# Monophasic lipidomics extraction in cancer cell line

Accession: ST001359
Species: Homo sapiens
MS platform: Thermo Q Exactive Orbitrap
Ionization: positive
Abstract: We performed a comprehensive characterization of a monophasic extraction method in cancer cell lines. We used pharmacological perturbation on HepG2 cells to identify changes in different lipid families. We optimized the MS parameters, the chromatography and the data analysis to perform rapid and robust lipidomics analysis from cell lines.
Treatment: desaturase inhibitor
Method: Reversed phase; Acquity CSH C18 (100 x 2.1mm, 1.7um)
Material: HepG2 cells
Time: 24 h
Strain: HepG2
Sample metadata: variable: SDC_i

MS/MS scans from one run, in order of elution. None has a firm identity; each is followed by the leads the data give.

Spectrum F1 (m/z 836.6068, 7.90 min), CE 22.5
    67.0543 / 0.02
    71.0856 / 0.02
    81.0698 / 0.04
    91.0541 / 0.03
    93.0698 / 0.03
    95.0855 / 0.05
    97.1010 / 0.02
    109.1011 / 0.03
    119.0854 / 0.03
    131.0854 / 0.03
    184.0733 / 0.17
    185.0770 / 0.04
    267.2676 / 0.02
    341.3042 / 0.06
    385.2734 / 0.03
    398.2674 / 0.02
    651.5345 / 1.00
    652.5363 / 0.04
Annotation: A weak lead: PC 40:6, C48H84NO8P, [M+H]+. What was isolated is the M+2 isotope of that ion. Estimated probability 0.56. The spectrum may be mixed.

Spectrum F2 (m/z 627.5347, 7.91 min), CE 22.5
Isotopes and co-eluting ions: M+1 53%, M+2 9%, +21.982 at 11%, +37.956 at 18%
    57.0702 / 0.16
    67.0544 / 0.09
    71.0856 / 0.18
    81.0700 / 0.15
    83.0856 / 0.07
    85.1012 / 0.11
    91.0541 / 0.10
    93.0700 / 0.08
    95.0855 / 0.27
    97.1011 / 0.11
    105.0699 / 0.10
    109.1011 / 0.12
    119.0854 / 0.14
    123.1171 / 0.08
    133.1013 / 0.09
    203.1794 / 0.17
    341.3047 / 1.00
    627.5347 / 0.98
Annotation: Tentative composition C41H71O4+. Estimated probability 0.51.
Peak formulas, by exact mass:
m/z 57.0702 C4H9+
m/z 67.0544 C5H7+
m/z 71.0856 C5H11+
m/z 81.0700 C6H9+
m/z 83.0856 C6H11+
m/z 85.1012 C6H13+
m/z 91.0541 C7H7+
m/z 93.0700 C7H9+
m/z 95.0855 C7H11+
m/z 97.1011 C7H13+
m/z 105.0699 C8H9+
m/z 109.1011 C8H13+
m/z 119.0854 C9H11+
m/z 123.1171 C9H15+
m/z 133.1013 C10H13+
m/z 203.1794 C15H23+
m/z 341.3047 C21H41O3+
m/z 627.5347 precursor

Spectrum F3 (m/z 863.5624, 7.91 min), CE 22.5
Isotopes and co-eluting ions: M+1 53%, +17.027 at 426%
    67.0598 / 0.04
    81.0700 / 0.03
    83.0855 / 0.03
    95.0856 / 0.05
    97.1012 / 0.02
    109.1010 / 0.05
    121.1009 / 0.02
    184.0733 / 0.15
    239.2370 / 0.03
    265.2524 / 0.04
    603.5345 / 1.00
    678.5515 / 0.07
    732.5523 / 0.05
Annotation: Tentative composition C50H81NaO8P+. This ion alone may not settle the call. Estimated probability 0.82.
Peak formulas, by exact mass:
m/z 95.0856 C7H11+
m/z 109.1010 C8H13+
m/z 184.0733 C9H12O4+•

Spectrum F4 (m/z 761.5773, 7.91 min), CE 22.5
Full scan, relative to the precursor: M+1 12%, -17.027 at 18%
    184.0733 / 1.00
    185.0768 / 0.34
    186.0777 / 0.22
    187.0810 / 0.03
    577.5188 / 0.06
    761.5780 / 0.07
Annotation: A weak lead: PC 31:0, C39H78NO8P, [M+CH3CN+H]+. This ion alone may not settle the call. Estimated probability 0.55.
Peak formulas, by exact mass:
m/z 184.0733 C5H15NO4P+
m/z 761.5780 precursor

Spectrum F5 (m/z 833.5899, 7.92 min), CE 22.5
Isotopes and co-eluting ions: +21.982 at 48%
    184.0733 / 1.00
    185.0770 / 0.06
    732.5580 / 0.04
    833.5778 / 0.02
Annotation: Lipid PC 40:7 (C48H82NO8P, [M+H]+); chains and positions are not fixed. What was isolated is the M+1 isotope of that ion. Estimated probability 0.93.

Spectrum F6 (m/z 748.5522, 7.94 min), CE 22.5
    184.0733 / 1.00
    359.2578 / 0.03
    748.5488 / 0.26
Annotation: Likely the lipid PC 32:1;O (C40H78NO9P, [M+H]+). Estimated probability 0.79.
Peak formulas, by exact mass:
m/z 184.0733 C5H15NO4P+
m/z 748.5488 precursor

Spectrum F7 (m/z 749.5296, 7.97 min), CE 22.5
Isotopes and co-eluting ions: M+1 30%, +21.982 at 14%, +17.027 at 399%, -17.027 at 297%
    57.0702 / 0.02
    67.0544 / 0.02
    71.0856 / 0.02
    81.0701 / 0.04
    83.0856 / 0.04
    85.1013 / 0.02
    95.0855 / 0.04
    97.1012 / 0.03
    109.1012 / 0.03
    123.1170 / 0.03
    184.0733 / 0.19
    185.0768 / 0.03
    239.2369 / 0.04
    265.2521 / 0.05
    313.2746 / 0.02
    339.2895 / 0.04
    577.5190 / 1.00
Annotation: Tentative composition C40H78O10P+.
Peak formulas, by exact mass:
m/z 81.0701 C6H9+
m/z 83.0856 C6H11+
m/z 184.0733 C9H12O4+•
m/z 265.2521 C18H33O+
m/z 339.2895 C21H39O3+
m/z 577.5190 C37H69O4+

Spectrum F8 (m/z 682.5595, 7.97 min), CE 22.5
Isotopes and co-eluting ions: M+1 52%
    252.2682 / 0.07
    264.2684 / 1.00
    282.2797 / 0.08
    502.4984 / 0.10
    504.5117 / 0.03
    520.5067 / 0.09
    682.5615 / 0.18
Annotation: Likely the lipid HexCer 34:1;O2 (C40H77NO8, [M+H-H2O]+). Estimated probability 0.81.
Peak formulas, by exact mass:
m/z 252.2682 C17H34N+
m/z 264.2684 C18H34N+
m/z 282.2797 C18H36NO+
m/z 502.4984 C34H64NO+
m/z 520.5067 C34H66NO2+
m/z 682.5615 precursor

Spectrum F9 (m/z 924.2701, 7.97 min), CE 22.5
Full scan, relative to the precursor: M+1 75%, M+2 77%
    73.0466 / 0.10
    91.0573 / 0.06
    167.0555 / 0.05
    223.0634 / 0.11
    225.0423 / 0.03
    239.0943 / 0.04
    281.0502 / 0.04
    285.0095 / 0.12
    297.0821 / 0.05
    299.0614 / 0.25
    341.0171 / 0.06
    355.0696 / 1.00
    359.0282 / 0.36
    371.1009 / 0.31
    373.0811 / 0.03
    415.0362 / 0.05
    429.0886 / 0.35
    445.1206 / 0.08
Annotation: Likely siloxane background ion. Estimated probability 0.95.

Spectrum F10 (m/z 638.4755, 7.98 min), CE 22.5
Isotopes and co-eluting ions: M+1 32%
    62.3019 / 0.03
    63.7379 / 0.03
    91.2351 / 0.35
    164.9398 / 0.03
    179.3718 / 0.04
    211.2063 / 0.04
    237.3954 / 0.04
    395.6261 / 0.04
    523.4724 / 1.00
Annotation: Tentative composition C33H69NO8P+. This scan alone may not settle the call.

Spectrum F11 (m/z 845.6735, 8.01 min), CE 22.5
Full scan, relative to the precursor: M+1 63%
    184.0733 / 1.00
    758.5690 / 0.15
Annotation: Tentative composition C47H94N2O8P+.
Peak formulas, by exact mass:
m/z 184.0733 C5H15NO4P+
m/z 758.5690 C42H81NO8P+

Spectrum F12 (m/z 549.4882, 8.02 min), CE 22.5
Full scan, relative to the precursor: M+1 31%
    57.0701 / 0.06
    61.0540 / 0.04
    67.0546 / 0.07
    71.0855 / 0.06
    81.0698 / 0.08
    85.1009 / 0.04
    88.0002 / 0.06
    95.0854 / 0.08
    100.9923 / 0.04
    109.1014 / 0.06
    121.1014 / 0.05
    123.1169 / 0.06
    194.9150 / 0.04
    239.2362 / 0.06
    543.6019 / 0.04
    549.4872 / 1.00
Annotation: Likely formula C35H66O5 ([M+H-H2O]+, ion C35H65O4+). This scan alone may not settle the call. Estimated probability 0.90.
Peak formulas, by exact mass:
m/z 57.0701 C4H9+
m/z 67.0546 C5H7+
m/z 71.0855 C5H11+
m/z 81.0698 C6H9+
m/z 85.1009 C6H13+
m/z 95.0854 C7H11+
m/z 109.1014 C8H13+
m/z 121.1014 C9H13+
m/z 123.1169 C9H15+
m/z 239.2362 C16H31O+
m/z 549.4872 precursor

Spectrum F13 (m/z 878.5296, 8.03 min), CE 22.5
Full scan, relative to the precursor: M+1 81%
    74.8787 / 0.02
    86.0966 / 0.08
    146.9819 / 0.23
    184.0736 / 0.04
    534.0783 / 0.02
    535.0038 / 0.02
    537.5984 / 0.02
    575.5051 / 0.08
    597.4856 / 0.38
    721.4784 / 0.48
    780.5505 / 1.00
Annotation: Losses from the precursor: H3PO4 to 780.5505. Low-mass fragments fit 86.0966 C5H12N+.

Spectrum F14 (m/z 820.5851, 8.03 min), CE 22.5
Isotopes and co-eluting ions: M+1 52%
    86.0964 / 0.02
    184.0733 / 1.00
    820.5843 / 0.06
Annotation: Likely formula C47H82NO8P ([M+H]+, ion C47H83NO8P+). Likely class: Glycerophospholipids. Estimated probability 0.97.
Peak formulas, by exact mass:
m/z 184.0733 C5H15NO4P+
m/z 820.5843 precursor

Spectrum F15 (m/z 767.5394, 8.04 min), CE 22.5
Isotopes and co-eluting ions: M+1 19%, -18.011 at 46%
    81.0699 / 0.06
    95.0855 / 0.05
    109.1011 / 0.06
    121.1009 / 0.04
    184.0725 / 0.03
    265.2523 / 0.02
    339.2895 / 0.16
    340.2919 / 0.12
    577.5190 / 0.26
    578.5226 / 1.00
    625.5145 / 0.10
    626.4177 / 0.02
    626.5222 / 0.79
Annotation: Composition C43H77NO8P+; not identified further. What was isolated is the M+1 isotope of that ion.

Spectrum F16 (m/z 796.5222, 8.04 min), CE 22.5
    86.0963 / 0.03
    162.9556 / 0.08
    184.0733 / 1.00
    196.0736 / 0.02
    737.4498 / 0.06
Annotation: Tentative composition C42H80KNO8P+. This ion alone may not settle the call. Estimated probability 0.54. The spectrum may be mixed.
Peak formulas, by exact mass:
m/z 162.9556 C2H5KO4P+
m/z 737.4498 C39H71KO8P+

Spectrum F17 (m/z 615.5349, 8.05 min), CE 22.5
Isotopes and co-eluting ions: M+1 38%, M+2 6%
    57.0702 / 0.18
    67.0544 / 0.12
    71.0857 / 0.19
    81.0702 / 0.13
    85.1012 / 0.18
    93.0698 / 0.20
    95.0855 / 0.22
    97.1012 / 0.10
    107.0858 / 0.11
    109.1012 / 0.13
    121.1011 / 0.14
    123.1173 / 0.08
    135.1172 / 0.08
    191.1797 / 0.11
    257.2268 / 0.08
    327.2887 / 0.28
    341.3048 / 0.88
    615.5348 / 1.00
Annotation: Tentative composition C40H71O4+. Estimated probability 0.87.
Peak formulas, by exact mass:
m/z 57.0702 C4H9+
m/z 67.0544 C5H7+
m/z 71.0857 C5H11+
m/z 81.0702 C6H9+
m/z 85.1012 C6H13+
m/z 93.0698 C7H9+
m/z 95.0855 C7H11+
m/z 97.1012 C7H13+
m/z 107.0858 C8H11+
m/z 109.1012 C8H13+
m/z 121.1011 C9H13+
m/z 123.1173 C9H15+
m/z 135.1172 C10H15+
m/z 191.1797 C14H23+
m/z 257.2268 C19H29+
m/z 327.2887 C20H39O3+
m/z 341.3048 C21H41O3+
m/z 615.5348 precursor

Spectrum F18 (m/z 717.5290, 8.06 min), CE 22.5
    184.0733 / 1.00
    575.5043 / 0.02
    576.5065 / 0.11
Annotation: Composition C39H75NO8P+; not identified further. What was isolated is the M+1 isotope of that ion. Estimated probability 0.94. The spectrum may be mixed.

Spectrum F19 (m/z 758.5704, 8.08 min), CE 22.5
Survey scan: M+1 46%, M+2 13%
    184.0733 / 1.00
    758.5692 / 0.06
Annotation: Likely formula C42H80NO8P ([M+H]+, ion C42H81NO8P+). Estimated probability 0.89.
Peak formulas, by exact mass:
m/z 184.0733 C5H15NO4P+
m/z 758.5692 precursor

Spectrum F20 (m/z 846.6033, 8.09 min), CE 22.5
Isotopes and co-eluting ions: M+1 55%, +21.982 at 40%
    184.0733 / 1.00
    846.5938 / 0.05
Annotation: Tentative composition C49H85NO8P+. Estimated probability 0.68.
Peak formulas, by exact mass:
m/z 184.0733 C5H15NO4P+
m/z 846.5938 precursor

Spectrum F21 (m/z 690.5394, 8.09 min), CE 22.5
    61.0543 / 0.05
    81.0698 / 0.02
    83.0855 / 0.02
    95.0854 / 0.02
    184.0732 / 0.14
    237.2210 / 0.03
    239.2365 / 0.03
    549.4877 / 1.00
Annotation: Formula candidates: C38H77NO7P+ (94% of fragment height). The spectrum may be mixed.

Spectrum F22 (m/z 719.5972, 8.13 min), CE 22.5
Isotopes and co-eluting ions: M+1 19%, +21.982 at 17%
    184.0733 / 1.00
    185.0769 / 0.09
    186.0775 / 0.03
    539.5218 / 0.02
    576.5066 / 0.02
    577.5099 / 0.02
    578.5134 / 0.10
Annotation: Lipid SM 35:1;O2 (C40H81N2O6P, [M+H]+); chains and positions are not fixed. What was isolated is the M+2 isotope of that ion. Estimated probability 0.93.

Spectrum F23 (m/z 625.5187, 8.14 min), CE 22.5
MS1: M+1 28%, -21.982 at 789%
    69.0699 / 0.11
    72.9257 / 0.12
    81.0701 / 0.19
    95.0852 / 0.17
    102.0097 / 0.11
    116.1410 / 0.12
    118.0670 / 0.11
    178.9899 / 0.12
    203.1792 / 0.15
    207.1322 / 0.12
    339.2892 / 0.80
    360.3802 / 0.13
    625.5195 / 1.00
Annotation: Tentative composition C41H69O4+.
Peak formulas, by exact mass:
m/z 69.0699 C5H9+
m/z 81.0701 C6H9+
m/z 95.0852 C7H11+
m/z 203.1792 C15H23+
m/z 339.2892 C21H39O3+
m/z 625.5195 precursor

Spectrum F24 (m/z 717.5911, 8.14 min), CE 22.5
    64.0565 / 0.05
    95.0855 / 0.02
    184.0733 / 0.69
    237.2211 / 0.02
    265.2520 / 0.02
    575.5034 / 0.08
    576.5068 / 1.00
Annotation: Composition C40H82N2O6P+; not identified further. The spectrum may be mixed.

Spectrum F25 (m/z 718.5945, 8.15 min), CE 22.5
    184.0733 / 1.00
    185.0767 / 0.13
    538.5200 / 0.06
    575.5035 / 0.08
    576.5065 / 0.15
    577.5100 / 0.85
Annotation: Lipid SM 35:1;O2 (C40H81N2O6P, [M+H]+); chains and positions are not fixed. What was isolated is the M+1 isotope of that ion. Estimated probability 0.93. The spectrum may be mixed.
